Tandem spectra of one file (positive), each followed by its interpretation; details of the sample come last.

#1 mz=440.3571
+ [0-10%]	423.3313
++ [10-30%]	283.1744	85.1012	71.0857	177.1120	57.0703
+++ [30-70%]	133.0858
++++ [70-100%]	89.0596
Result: [M+NH4]+ of C22H46O7; a weak lead is CCCCCCCCCCOCCOCCOCCOCCOCCOCCO or something close to it. Likely class: Organooxygen compounds. RT 368 s.
Fragment ions: 423.3313 C22H47O7+ (NH3 lost); 283.1744 C12H27O7+; 177.1120 C8H17O4+; 89.0596 C4H9O2+; 85.1012 C6H13+; 71.0857 C5H11+; 57.0703 C4H9+
Structure candidates for C22H46O7 [M+NH4]+, most likely first: CCCCCCCCCCOCCOCCOCCOCCOCCOCCO 0.64; CC(C)CCCCCCCOCCOCCOCCOCCOCCOCCO 0.06; something else 0.30

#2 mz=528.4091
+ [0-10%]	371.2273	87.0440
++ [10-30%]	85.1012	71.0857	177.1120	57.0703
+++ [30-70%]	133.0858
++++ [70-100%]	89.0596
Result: [M+NH4]+ of C26H54O9; probably CCCCCCCCCCOCCOCCOCCOCCOCCOCCOCCOCCO or a near isomer. Likely class: Organooxygen compounds. RT 368 s.
Fragment ions: 371.2273 C16H35O9+; 177.1120 C8H17O4+; 89.0596 C4H9O2+; 87.0440 C4H7O2+; 85.1012 C6H13+; 71.0857 C5H11+; 57.0703 C4H9+
Structure candidates for C26H54O9 [M+NH4]+, most likely first: CCCCCCCCCCOCCOCCOCCOCCOCCOCCOCCOCCO 0.71; something else 0.29

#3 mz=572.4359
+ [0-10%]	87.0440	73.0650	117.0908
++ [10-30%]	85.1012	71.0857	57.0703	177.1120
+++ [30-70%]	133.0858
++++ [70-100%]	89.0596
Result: [M+NH4]+ of C28H58O10; a weak lead is CCCCCCCCCCOCCOCCOCCOCCOCCOCCOCCOCCOCCO or something close to it. Likely class: Organooxygen compounds. RT 368 s.
Fragment ions: 177.1120 C8H17O4+; 117.0908 C6H13O2+; 89.0596 C4H9O2+; 87.0440 C4H7O2+; 85.1012 C6H13+; 73.0650 C4H9O+; 71.0857 C5H11+; 57.0703 C4H9+
Structure candidates for C28H58O10 [M+NH4]+, most likely first: CCCCCCCCCCOCCOCCOCCOCCOCCOCCOCCOCCOCCO 0.54; CC(C)CCCCCCCOCCOCCOCCOCCOCCOCCOCCOCCOCCO 0.04; something else 0.42

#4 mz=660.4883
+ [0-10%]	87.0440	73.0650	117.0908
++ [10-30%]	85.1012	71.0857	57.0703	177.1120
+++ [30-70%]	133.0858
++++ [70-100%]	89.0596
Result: [M+NH4]+ of C32H66O12; a weak lead is CCCCCCCCCCOCCOCCOCCOCCOCCOCCOCCOCCOCCOCCOCCO or something close to it. Likely class: Organooxygen compounds. RT 368 s.
Fragment ions: 177.1120 C8H17O4+; 117.0908 C6H13O2+; 89.0596 C4H9O2+; 87.0440 C4H7O2+; 85.1012 C6H13+; 73.0650 C4H9O+; 71.0857 C5H11+; 57.0703 C4H9+
Structure candidates for C32H66O12 [M+NH4]+, most likely first: CCCCCCCCCCOCCOCCOCCOCCOCCOCCOCCOCCOCCOCCOCCO 0.61; something else 0.39

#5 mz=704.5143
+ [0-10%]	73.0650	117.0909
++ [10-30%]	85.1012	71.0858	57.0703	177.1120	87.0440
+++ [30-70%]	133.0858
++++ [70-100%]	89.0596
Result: [M+NH4]+ of C34H70O13; a weak lead is CCCCCCCCCCOCCOCCOCCOCCOCCOCCOCCOCCOCCOCCOCCOCCO or something close to it. Likely class: Organooxygen compounds. RT 369 s.
Fragment ions: 177.1120 C8H17O4+; 117.0909 C6H13O2+; 89.0596 C4H9O2+; 87.0440 C4H7O2+; 85.1012 C6H13+; 73.0650 C4H9O+; 71.0858 C5H11+; 57.0703 C4H9+
Structure candidates for C34H70O13 [M+NH4]+, most likely first: CCCCCCCCCCOCCOCCOCCOCCOCCOCCOCCOCCOCCOCCOCCOCCO 0.58; something else 0.42

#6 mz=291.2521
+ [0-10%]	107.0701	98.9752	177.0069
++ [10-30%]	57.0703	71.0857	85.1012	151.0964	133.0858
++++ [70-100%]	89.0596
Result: [M+H]+ of C16H34O4; a weak lead is 2-[2-(2-decoxyethoxy)ethoxy]ethanol, CCCCCCCCCCOCCOCCOCCO or something close to it. Likely class: Organooxygen compounds. RT 369 s.
Fragment ions: 151.0964 C6H15O4+; 107.0701 C4H11O3+; 85.1012 C6H13+; 71.0857 C5H11+; 57.0703 C4H9+
Structure candidates for C16H34O4 [M+H]+, most likely first: 2-[2-(2-decoxyethoxy)ethoxy]ethanol, CCCCCCCCCCOCCOCCOCCO 0.54; 2-[2-(2-decan-2-yloxyethoxy)ethoxy]ethanol, CCCCCCCCC(C)OCCOCCOCCO 0.04; something else 0.42

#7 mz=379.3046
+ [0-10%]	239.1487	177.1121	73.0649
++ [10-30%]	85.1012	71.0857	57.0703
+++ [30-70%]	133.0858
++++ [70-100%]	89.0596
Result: [M+H]+ of C20H42O6; a weak lead is 2-[2-[2-[2-(2-decoxyethoxy)ethoxy]ethoxy]ethoxy]ethanol, CCCCCCCCCCOCCOCCOCCOCCOCCO or something close to it. Likely class: Organooxygen compounds. RT 369 s.
Fragment ions: 239.1487 C10H23O6+; 177.1121 C8H17O4+; 89.0596 C4H9O2+; 85.1012 C6H13+; 73.0649 C4H9O+; 71.0857 C5H11+; 57.0703 C4H9+
Structure candidates for C20H42O6 [M+H]+, most likely first: 2-[2-[2-[2-(2-decoxyethoxy)ethoxy]ethoxy]ethoxy]ethanol, CCCCCCCCCCOCCOCCOCCOCCOCCO 0.63; CCCCCCC(C)CCOCCOCCOCCOCCOCCO 0.03; something else 0.34

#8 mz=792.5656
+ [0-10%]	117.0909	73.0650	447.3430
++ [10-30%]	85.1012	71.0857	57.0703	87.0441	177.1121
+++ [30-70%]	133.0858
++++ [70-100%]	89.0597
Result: [M+NH4]+ of C38H78O15; probably CCCCCCCCCCOCCOCCOCCOCCOCCOCCOCCOCCOCCOCCOCCOCCOCCOCCO or a near isomer. Likely class: Organooxygen compounds. RT 370 s.
Fragment ions: 177.1121 C8H17O4+; 117.0909 C6H13O2+; 89.0597 C4H9O2+; 87.0441 C4H7O2+; 85.1012 C6H13+; 73.0650 C4H9O+; 71.0857 C5H11+; 57.0703 C4H9+
Structure candidates for C38H78O15 [M+NH4]+, most likely first: CCCCCCCCCCOCCOCCOCCOCCOCCOCCOCCOCCOCCOCCOCCOCCOCCOCCO 0.71; something else 0.29

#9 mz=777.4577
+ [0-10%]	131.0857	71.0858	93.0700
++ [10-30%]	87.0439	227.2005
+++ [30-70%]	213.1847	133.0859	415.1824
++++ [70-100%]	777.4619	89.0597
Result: By mass alone: 131.0857 C10H11+, 93.0700 C7H9+, 89.0597 C4H9O2+, 87.0439 C4H7O2+, 71.0858 C5H11+. RT 370 s.

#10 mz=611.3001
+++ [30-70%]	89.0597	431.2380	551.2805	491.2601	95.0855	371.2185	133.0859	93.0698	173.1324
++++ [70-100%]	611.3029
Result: Neutral losses: C2H4O2 to 551.2805, C6H12O6 to 431.2380. By mass alone: 173.1324 C13H17+, 95.0855 C7H11+, 93.0698 C7H9+, 89.0597 C4H9O2+. Tentative formulas, best first: C26H47N2O14+, score 0.09. RT 370 s.

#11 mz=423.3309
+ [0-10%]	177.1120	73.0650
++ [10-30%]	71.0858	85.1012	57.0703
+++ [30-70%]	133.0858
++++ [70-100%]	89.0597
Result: [M+H]+ of C22H46O7; a weak lead is CCCCCCCCCCOCCOCCOCCOCCOCCOCCO or something close to it. Likely class: Organooxygen compounds. RT 370 s.
Fragment ions: 177.1120 C8H17O4+; 89.0597 C4H9O2+; 85.1012 C6H13+; 73.0650 C4H9O+; 71.0858 C5H11+; 57.0703 C4H9+
Structure candidates for C22H46O7 [M+H]+, most likely first: CCCCCCCCCCOCCOCCOCCOCCOCCOCCO 0.60; something else 0.40

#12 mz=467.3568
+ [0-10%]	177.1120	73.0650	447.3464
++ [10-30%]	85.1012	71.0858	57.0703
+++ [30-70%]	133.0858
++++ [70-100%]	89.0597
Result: [M+H]+ of C24H50O8; a weak lead is CCCCCCCCCCOCCOCCOCCOCCOCCOCCOCCO or something close to it. Likely class: Organooxygen compounds. RT 371 s.
Fragment ions: 177.1120 C8H17O4+; 89.0597 C4H9O2+; 85.1012 C6H13+; 73.0650 C4H9O+; 71.0858 C5H11+; 57.0703 C4H9+
Structure candidates for C24H50O8 [M+H]+, most likely first: CCCCCCCCCCOCCOCCOCCOCCOCCOCCOCCO 0.55; something else 0.45

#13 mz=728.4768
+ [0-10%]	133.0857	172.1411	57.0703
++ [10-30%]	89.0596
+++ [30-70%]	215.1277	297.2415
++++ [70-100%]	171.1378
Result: Ion formula probably C33H71NNaO14+. Another ion of the same compound would help confirm this. RT 371 s.
Fragment ions: 297.2415 C18H33O3+; 215.1277 C11H19O4+; 171.1378 C10H19O2+; 89.0596 C4H9O2+; 57.0703 C4H9+

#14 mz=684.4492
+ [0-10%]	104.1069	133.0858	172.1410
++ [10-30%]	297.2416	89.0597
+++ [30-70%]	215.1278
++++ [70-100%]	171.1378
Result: Ion formula probably C31H67NNaO13+. Another ion of the same compound would help confirm this. RT 372 s.
Fragment ions: 297.2416 C18H33O3+; 215.1278 C11H19O4+; 171.1378 C10H19O2+; 104.1069 C5H14NO+; 89.0597 C4H9O2+

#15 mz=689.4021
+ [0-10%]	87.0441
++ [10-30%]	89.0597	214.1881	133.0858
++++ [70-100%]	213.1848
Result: By mass alone: 89.0597 C4H9O2+. RT 372 s.

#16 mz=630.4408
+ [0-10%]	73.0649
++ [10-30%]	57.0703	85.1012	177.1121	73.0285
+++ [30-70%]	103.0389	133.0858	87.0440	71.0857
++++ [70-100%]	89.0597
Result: [M+NH4]+ of C30H60O12; a weak lead is CCCCCCCCCCOCCOCCOCCOCCOCCOCCOCCOCCOCCOCC(=O)O or something close to it. Likely class: Carboxylic acids and derivatives. RT 373 s.
Fragment ions: 177.1121 C8H17O4+; 103.0389 C4H7O3+; 89.0597 C4H9O2+; 87.0440 C4H7O2+; 85.1012 C6H13+; 73.0649 C4H9O+; 73.0285 C3H5O2+; 71.0857 C5H11+; 57.0703 C4H9+
Structure candidates for C30H60O12 [M+NH4]+, most likely first: CCCCCCCCCCOCCOCCOCCOCCOCCOCCOCCOCCOCCOCC(=O)O 0.67; something else 0.33

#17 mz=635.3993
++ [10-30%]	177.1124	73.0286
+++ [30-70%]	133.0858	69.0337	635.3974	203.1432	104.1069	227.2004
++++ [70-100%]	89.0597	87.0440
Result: [M+Na]+ of C30H60O12; a weak lead is CCCCCCCCCCOCCOCCOCCOCCOCCOCCOCCOCCOCCOCC(=O)O or something close to it. Another ion of the same compound would help confirm this. RT 373 s.
Fragment ions: 635.3974 C30H60NaO12+ (precursor); 227.2004 C14H27O2+; 203.1432 C14H19O+; 177.1124 C8H17O4+; 89.0597 C4H9O2+; 87.0440 C4H7O2+; 73.0286 C3H5O2+; 69.0337 C4H5O+

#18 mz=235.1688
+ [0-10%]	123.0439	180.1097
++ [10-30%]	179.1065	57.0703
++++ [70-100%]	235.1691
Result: Likely 3,5-Ditert-butyl-4-hydroxybenzaldehyde, CC(C)(C)c1cc(C=O)cc(C(C)(C)C)c1O (C15H22O2, [M+H]+). RT 373 s.
Fragment ions: 235.1691 C15H23O2+ (precursor); 179.1065 C11H15O2+ (C4H8 lost); 123.0439 C7H7O2+; 57.0703 C4H9+
Structure candidates for C15H22O2 [M+H]+, most likely first: 3,5-Ditert-butyl-4-hydroxybenzaldehyde, CC(C)(C)c1cc(C=O)cc(C(C)(C)C)c1O 0.88; 3,5-Di-tert-butylsalicylaldehyde, CC(C)(C)c1cc(C=O)c(O)c(C(C)(C)C)c1 0.06; something else 0.06

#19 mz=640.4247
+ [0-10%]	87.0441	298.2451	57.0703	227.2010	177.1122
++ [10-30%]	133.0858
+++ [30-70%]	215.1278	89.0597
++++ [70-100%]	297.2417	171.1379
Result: Ion formula probably C31H62NO12+. RT 373 s.
Fragment ions: 297.2417 C18H33O3+; 227.2010 C14H27O2+; 215.1278 C11H19O4+; 177.1122 C8H17O4+; 171.1379 C10H19O2+; 89.0597 C4H9O2+; 87.0441 C4H7O2+; 57.0703 C4H9+

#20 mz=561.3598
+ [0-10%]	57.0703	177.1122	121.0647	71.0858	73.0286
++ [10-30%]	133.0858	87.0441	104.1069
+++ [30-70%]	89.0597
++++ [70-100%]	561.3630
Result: Ion formula probably C27H54NaO10+. Another ion of the same compound would help confirm this. RT 374 s.
Fragment ions: 561.3630 C27H54NaO10+ (precursor); 177.1122 C8H17O4+; 121.0647 C8H9O+; 89.0597 C4H9O2+; 87.0441 C4H7O2+; 73.0286 C3H5O2+; 71.0858 C5H11+; 57.0703 C4H9+

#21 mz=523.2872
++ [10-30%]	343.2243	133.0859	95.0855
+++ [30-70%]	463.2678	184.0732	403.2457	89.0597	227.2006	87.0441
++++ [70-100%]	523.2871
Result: Neutral losses: C2H4O2 to 463.2678, C6H12O6 to 343.2243. By mass alone: 95.0855 C7H11+, 89.0597 C4H9O2+, 87.0441 C4H7O2+. RT 375 s.

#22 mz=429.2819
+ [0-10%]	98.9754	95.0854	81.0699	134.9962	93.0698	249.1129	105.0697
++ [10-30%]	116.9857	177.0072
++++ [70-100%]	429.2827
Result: Ion formula probably C21H42NaO7+. Another ion of the same compound would help confirm this. RT 376 s.
Fragment ions: 429.2827 C21H42NaO7+ (precursor); 105.0697 C8H9+; 95.0854 C7H11+; 93.0698 C7H9+; 81.0699 C6H9+

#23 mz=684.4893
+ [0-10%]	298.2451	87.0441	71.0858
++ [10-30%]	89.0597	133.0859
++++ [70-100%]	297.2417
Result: Likely formula C34H66O12 ([M+NH4]+, ion C34H70NO12+). RT 376 s.
Fragment ions: 297.2417 C18H33O3+; 89.0597 C4H9O2+; 87.0441 C4H7O2+; 71.0858 C5H11+

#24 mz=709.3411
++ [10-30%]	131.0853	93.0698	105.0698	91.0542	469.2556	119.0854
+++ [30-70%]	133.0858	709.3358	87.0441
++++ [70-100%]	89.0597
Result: By mass alone: 131.0853 C10H11+, 119.0854 C9H11+, 105.0698 C8H9+, 93.0698 C7H9+, 91.0542 C7H7+, 89.0597 C4H9O2+, 87.0441 C4H7O2+. Tentative formulas, best first: C29H58O17P+, score 0.09. RT 377 s.

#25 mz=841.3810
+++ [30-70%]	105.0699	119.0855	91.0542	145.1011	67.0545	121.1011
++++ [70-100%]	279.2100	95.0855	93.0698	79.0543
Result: By mass alone: 145.1011 C11H13+, 121.1011 C9H13+, 119.0855 C9H11+, 105.0699 C8H9+, 95.0855 C7H11+, 93.0698 C7H9+, 91.0542 C7H7+, 79.0543 C6H7+, 67.0545 C5H7+. RT 377 s.

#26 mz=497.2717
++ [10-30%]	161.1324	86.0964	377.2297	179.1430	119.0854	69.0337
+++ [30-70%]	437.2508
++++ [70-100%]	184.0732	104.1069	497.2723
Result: Neutral losses: C2H4O2 to 437.2508. By mass alone: 161.1324 C12H17+, 119.0854 C9H11+, 104.1069 C5H14NO+, 86.0964 C5H12N+, 69.0337 C4H5O+. RT 379 s.

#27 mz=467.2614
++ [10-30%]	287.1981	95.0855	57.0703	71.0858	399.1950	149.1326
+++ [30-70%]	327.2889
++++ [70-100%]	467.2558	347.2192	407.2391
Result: Neutral losses: C2H4O2 to 407.2391, C6H12O6 to 287.1981. By mass alone: 149.1326 C11H17+, 95.0855 C7H11+, 71.0858 C5H11+, 57.0703 C4H9+. RT 379 s.

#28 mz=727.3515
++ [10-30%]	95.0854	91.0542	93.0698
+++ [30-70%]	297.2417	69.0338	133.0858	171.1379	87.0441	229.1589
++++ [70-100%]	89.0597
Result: Tentative formulas, best first: C36H55O15+, score 0.59. If right, neutral C36H54O15, [M+H]+. Assuming C36H55O15+: main product ions: 297.2417 C18H33O3+, 229.1589 C16H21O+, 171.1379 C10H19O2+, 95.0854 C7H11+, 93.0698 C7H9+, 91.0542 C7H7+, 89.0597 C4H9O2+, 87.0441 C4H7O2+, 69.0338 C4H5O+. RT 380 s.

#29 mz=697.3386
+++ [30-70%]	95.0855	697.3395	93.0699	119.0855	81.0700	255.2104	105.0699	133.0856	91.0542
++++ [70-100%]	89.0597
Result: By mass alone: 119.0855 C9H11+, 105.0699 C8H9+, 95.0855 C7H11+, 93.0699 C7H9+, 91.0542 C7H7+, 89.0597 C4H9O2+, 81.0700 C6H9+. Tentative formulas, best first: C30H53N2O16+, score 0.36; C42H49O9+, score 0.08. RT 381 s.

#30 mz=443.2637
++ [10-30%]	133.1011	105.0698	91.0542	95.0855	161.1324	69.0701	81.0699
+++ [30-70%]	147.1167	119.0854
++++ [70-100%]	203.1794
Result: Likely formula C23H38O8 ([M+H]+, ion C23H39O8+). RT 381 s.
Fragment ions: 203.1794 C15H23+; 161.1324 C12H17+; 147.1167 C11H15+; 119.0854 C9H11+; 105.0698 C8H9+; 95.0855 C7H11+; 91.0542 C7H7+; 81.0699 C6H9+; 69.0701 C5H9+
Structure candidates for C23H38O8 [M+H]+, most likely first: Cochliobolin E, CC(=O)OCC1C2C(COC3OC(CO)C(O)C(O)C3O)=C(C)C1(C)CCC2C(C)C 0.20; something else 0.80

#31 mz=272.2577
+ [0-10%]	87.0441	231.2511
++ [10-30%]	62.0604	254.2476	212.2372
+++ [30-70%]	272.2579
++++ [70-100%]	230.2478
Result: [M+H]+ of C16H33NO2; a weak lead is N-dodecyl-N-(2-hydroxyethyl)acetamide, CCCCCCCCCCCCN(CCO)C(C)=O or something close to it. Likely class: Carboxylic acids and derivatives. RT 383 s.
Fragment ions: 272.2579 C16H34NO2+ (precursor); 254.2476 C16H32NO+ (H2O lost); 230.2478 C14H32NO+ (C2H2O lost); 212.2372 C14H30N+ (C2H4O2 lost); 87.0441 C4H7O2+; 62.0604 C2H8NO+
Structure candidates for C16H33NO2 [M+H]+, most likely first: N-dodecyl-N-(2-hydroxyethyl)acetamide, CCCCCCCCCCCCN(CCO)C(C)=O 0.68; something else 0.32

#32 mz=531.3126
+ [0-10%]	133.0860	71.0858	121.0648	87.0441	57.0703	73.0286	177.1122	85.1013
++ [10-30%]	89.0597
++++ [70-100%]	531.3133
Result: By mass alone: 121.0648 C8H9O+, 89.0597 C4H9O2+, 87.0441 C4H7O2+, 85.1013 C6H13+, 73.0286 C3H5O2+, 71.0858 C5H11+, 57.0703 C4H9+. Tentative formulas, best first: C22H47N2O12+, score 0.15. RT 384 s.

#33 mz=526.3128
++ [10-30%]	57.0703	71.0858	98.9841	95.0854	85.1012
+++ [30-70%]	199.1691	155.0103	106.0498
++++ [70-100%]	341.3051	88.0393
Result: A weak lead: LPS 18:0, C24H48NO9P, [M+H]+. RT 384 s.
Fragment ions: 341.3051 C21H41O3+; 199.1691 C12H23O2+; 155.0103 C3H8O5P+; 106.0498 C3H8NO3+; 98.9841 H4O4P+; 95.0854 C7H11+; 88.0393 C3H6NO2+; 85.1012 C6H13+; 71.0858 C5H11+; 57.0703 C4H9+

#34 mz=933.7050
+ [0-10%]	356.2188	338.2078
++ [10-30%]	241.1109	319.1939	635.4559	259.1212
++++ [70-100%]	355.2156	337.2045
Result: Ion formula probably C48H101O16+. Another ion of the same compound would help confirm this. Some main peaks are unassigned, so the spectrum may be mixed. RT 384 s.

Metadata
Species: Homo sapiens
MS platform: Q Exactive
Study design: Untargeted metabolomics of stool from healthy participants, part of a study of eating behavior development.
Method: C18 RP-UHPLC, Q Exactive, positive mode
Extract: ethanol-water (9:1)
Material: stool
Clinical group: healthy
Data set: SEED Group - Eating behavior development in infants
